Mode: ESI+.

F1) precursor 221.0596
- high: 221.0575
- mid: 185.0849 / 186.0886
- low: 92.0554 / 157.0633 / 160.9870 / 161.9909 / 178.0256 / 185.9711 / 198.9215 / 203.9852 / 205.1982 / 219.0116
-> Best ion formula, uncertain: C10H10ClN4+. A better scan would help confirm this. Elutes at 3.0 min.

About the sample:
Organism listed for the study: Homo sapiens
Acquired on: maXis
Study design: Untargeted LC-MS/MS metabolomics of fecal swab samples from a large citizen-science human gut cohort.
Dataset: AmericanGut3K dataset
Tags: Fecal
Repository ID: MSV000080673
